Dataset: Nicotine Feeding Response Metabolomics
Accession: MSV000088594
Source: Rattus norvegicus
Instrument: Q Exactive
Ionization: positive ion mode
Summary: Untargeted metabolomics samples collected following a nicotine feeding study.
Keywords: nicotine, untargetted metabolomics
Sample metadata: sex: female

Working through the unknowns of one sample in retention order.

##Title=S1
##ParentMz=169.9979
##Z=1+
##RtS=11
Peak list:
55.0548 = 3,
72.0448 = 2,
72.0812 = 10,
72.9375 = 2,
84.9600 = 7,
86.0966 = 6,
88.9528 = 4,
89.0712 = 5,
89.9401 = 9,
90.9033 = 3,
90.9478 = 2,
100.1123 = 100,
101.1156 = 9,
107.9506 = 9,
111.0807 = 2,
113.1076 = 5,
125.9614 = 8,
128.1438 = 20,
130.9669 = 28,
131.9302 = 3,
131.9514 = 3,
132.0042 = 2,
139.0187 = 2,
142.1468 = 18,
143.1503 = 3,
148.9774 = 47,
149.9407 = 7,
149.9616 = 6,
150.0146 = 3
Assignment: Unassigned.

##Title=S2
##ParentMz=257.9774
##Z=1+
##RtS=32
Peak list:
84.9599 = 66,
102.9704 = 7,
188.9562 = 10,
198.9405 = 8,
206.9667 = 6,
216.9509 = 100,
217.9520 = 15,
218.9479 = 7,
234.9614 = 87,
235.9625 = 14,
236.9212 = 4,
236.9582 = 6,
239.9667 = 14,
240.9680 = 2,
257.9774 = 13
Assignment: Reads as inorganic or metal-containing ion. (p = 0.80)

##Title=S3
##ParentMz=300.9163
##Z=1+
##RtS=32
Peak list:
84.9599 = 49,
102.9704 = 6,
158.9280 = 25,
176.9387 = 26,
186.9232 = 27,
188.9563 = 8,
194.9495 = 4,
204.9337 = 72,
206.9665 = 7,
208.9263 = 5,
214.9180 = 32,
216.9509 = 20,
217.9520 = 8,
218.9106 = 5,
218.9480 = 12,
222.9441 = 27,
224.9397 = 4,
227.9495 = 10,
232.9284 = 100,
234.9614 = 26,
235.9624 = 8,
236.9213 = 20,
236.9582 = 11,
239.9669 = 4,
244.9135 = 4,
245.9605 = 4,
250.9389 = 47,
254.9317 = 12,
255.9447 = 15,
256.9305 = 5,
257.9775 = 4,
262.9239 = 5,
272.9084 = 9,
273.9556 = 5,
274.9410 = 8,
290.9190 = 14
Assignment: Reads as inorganic or metal-containing ion. (p = 0.80)

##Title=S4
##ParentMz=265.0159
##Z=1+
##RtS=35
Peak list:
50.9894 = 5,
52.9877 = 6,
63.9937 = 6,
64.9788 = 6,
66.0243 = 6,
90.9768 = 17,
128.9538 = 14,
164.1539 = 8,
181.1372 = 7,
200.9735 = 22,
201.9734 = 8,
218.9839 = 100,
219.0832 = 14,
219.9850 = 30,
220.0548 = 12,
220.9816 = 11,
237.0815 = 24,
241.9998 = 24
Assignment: Reads as inorganic or metal-containing ion. (p = 0.80)

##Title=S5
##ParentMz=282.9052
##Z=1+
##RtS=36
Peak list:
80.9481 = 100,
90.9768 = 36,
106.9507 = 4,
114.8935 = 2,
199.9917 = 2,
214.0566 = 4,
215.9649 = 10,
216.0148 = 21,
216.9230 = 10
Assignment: Reads as inorganic or metal-containing ion. (p = 0.80)

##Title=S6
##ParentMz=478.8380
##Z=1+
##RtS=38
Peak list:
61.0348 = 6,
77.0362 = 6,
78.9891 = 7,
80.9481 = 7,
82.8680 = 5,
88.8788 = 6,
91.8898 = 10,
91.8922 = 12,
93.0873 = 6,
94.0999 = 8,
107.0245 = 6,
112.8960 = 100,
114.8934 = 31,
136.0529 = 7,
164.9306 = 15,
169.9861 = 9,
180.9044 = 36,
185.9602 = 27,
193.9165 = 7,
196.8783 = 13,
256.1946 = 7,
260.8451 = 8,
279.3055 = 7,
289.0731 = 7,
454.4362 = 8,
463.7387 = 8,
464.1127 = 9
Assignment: Reads as inorganic or metal-containing ion. (p = 0.65)

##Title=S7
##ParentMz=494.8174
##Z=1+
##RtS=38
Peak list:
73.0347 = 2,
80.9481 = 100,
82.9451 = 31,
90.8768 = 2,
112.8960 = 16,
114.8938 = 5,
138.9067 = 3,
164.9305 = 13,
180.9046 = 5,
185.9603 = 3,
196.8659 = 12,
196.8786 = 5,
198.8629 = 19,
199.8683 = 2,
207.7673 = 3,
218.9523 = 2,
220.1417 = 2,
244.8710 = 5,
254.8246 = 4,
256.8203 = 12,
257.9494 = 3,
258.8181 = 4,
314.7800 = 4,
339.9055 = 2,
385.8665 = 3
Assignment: Reads as inorganic or metal-containing ion. (p = 0.65)

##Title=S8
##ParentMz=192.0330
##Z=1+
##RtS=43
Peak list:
58.9955 = 7 [C2H3S+ (C4H7NO4 lost)],
86.9901 = 7 [C3H3OS+ (C3H7NO3 lost)],
88.0395 = 26 [C3H6NO2+ (C3H4O2S lost)],
100.0217 = 21 [C4H6NS+ (C2H4O4 lost)],
105.0007 = 12 [C3H5O2S+ (C3H5NO2 lost)],
129.0009 = 3,
132.9876 = 3,
146.0274 = 100 [C5H8NO2S+ (CH2O2 lost)],
147.0309 = 6,
175.0062 = 3,
192.0330 = 8 [C6H10NO4S+ (precursor)]
Assignment: [M+H]+ of C6H9NO4S; best candidate, uncertain: 2-methyl-1,3-thiazolidine-2,4-dicarboxylic acid, CC1(C(=O)O)NC(C(=O)O)CS1. Class: Carboxylic acids and derivatives. (p = 0.50).
Structure candidates for C6H9NO4S [M+H]+, most likely first: 2-methyl-1,3-thiazolidine-2,4-dicarboxylic acid, CC1(C(=O)O)NC(C(=O)O)CS1, p=0.50; 2-(carboxymethyl)-1,3-thiazolidine-4-carboxylic acid, O=C(O)CC1NC(C(=O)O)CS1, p=0.08; 2-methyl-1,3-thiazolidine-2,5-dicarboxylic acid, CC1(C(=O)O)NCC(C(=O)O)S1, p=0.05; thiomorpholine-3,5-dicarboxylic acid, O=C(O)C1CSCC(C(=O)O)N1, p=0.04; none of these, p=0.33

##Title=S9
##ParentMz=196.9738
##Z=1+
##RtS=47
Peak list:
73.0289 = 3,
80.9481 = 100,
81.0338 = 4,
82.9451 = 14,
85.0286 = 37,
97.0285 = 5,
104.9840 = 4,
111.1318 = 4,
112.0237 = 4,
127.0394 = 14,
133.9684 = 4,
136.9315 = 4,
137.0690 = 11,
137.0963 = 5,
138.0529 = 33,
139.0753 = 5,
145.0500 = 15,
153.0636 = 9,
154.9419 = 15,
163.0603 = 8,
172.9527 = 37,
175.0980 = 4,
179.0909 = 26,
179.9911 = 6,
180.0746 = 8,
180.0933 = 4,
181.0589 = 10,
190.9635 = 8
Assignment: Not annotated.

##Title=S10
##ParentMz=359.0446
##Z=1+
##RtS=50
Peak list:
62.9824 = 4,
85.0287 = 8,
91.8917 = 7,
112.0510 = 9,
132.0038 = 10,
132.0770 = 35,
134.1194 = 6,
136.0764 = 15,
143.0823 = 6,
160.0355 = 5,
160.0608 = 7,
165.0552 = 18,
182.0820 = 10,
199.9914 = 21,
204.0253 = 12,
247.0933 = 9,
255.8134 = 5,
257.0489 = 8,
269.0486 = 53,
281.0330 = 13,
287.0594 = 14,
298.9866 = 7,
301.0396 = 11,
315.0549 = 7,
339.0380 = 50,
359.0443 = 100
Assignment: Neutral losses: HF to 339.0380, CO2 to 315.0549. Fragments with one fitting formula: 136.0764 C8H10NO+, 85.0287 C4H5O2+. Often a marker: 136.0764 (tyrosine immonium); isomers are possible.

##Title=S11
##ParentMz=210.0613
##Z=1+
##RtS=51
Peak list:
56.9653 = 2,
58.9609 = 5,
85.0286 = 3,
90.0551 = 9,
99.9871 = 4,
111.0078 = 5 [C5H3O3+ (CH9NO4 lost)],
114.0665 = 7,
117.9979 = 4,
125.0349 = 3,
129.0186 = 75 [C5H5O4+ (CH7NO3 lost)],
130.0220 = 5,
139.0030 = 17,
147.0292 = 31 [C5H7O5+ (CH5NO2 lost)],
148.0325 = 2,
150.0552 = 100,
151.0584 = 10,
157.0133 = 38 [C6H5O5+ (2 H2O + NH3 lost)],
158.0165 = 3,
165.0073 = 4,
166.0844 = 3,
167.0813 = 4,
169.0356 = 2,
175.0243 = 8 [C6H7O6+ (H2O + NH3 lost)],
188.9687 = 2
Assignment: Composition C6H12NO7+; not identified further. (p = 0.99).
Structure candidates for C6H8O7 [M+NH4]+, most likely first: Citric acid, O=C(O)CC(O)(CC(=O)O)C(=O)O, p=0.35; none of these, p=0.65

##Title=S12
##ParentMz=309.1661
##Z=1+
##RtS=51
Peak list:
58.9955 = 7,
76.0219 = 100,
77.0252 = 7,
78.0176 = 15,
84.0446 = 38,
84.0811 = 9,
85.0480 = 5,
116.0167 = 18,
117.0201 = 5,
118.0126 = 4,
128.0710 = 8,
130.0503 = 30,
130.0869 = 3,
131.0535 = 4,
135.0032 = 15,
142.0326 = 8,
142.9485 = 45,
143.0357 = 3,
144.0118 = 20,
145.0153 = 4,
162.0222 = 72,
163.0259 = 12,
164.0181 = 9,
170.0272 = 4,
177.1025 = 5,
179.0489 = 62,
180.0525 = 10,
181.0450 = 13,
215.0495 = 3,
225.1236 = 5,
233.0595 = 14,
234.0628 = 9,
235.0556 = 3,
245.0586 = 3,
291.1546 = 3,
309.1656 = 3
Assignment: Composition C12H25N2O7+; not identified further. A better scan would help confirm this. Some main peaks are unassigned, so the spectrum may be mixed.

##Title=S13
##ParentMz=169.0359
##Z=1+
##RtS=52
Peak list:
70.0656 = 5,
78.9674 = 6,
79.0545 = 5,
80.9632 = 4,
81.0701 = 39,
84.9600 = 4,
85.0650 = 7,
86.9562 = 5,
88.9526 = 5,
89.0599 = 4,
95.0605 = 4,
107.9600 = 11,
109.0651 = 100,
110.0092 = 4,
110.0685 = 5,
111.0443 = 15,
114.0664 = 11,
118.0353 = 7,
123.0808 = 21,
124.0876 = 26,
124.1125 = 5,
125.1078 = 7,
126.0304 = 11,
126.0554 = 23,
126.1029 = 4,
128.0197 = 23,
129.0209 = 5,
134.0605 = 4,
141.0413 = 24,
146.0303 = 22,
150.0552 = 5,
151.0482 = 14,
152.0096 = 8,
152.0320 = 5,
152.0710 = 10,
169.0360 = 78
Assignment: Composition C5H5N4O3+; not identified further. A better scan would help confirm this. Some main peaks are unassigned, so the spectrum may be mixed.

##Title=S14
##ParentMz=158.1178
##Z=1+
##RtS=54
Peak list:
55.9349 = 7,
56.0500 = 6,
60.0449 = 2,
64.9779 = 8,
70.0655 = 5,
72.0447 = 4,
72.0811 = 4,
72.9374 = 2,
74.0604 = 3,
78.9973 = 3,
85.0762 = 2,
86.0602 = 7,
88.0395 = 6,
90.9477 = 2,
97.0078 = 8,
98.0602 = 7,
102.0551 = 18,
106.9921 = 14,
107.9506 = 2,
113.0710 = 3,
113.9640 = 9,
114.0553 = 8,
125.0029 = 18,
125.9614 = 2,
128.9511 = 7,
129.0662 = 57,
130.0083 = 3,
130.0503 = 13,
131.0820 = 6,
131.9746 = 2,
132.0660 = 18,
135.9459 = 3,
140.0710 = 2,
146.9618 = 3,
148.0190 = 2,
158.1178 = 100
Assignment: Tentative composition C8H16NO2+. Some main peaks are unassigned, so the spectrum may be mixed.

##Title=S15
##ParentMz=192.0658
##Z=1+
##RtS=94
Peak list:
56.0500 = 8 [C3H6N+ (C7H4O3 lost)],
58.0656 = 14,
60.0449 = 9 [C2H6NO+ (C8H4O2 lost)],
88.0395 = 82 [C3H6NO2+ (C7H4O lost)],
89.0429 = 3,
91.8896 = 5,
91.8924 = 5,
92.0734 = 2,
94.0653 = 22 [C6H8N+ (C4H2O3 lost)],
99.0078 = 12 [C4H3O3+ (C6H7N lost)],
102.0552 = 24,
103.0585 = 8,
104.0497 = 6 [C7H6N+ (C3H4O3 lost)],
104.0592 = 16,
108.9351 = 3,
116.0708 = 7,
118.0501 = 14,
119.0495 = 4 [C8H7O+ (C2H3NO2 lost)],
128.0196 = 8,
129.0186 = 5,
132.0448 = 10 [C8H6NO+ (C2H4O2 lost)],
133.0650 = 8 [C9H9O+ (CHNO2 lost)],
134.0605 = 4,
135.0444 = 4,
146.0452 = 100,
146.0604 = 72 [C9H8NO+ (CH2O2 lost)],
147.0484 = 7,
147.0638 = 10,
150.0553 = 19 [C8H8NO2+ (C2H2O lost)],
162.0551 = 12 [C9H8NO2+ (CH2O lost)],
164.0708 = 3,
174.0553 = 28 [C10H8NO2+ (H2O lost)],
192.0659 = 3 [C10H10NO3+ (precursor)]
Assignment: Composition C10H10NO3+; not identified further. (p = 1.00).
Structure candidates for C10H9NO3 [M+H]+, most likely first: 4-anilino-4-oxobut-2-enoic acid, O=C(O)C=CC(=O)Nc1ccccc1, p=0.40; none of these, p=0.60

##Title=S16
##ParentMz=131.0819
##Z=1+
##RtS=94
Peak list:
56.0500 = 45 [C3H6N+ (C2H5NO2 lost)],
58.0656 = 21 [C3H8N+ (C2H3NO2 lost)],
60.0449 = 7 [C2H6NO+ (C3H5NO lost)],
70.0655 = 7 [C4H8N+ (CH3NO2 lost)],
71.0607 = 2,
72.0685 = 13,
72.0811 = 2,
74.0603 = 29 [C3H8NO+ (C2H3NO lost)],
84.0809 = 4,
85.0762 = 33 [C4H9N2+ (CH2O2 lost)],
86.0602 = 14 [C4H8NO+ (CH3NO lost)],
86.0966 = 43,
87.0918 = 9 [C4H11N2+ (CO2 lost)],
88.0395 = 18 [C3H6NO2+ (C2H5N lost)],
90.0551 = 8 [C3H8NO2+ (C2H3N lost)],
100.0395 = 5 [C4H6NO2+ (CH5N lost)],
101.0712 = 3,
102.0551 = 96 [C4H8NO2+ (CH3N lost)],
103.0545 = 3,
103.0586 = 3,
113.0711 = 3,
114.0552 = 8 [C5H8NO2+ (NH3 lost)],
122.0197 = 2,
131.0819 = 100 [C5H11N2O2+ (precursor)]
Assignment: Ion C5H11N2O2+, likely [M+H]+ of C5H10N2O2; structure open. (p = 0.88).
Structure candidates for C5H10N2O2 [M+H]+, most likely first: 2-imidazolidin-1-ylacetic acid, O=C(O)CN1CCNC1, p=0.26; none of these, p=0.74
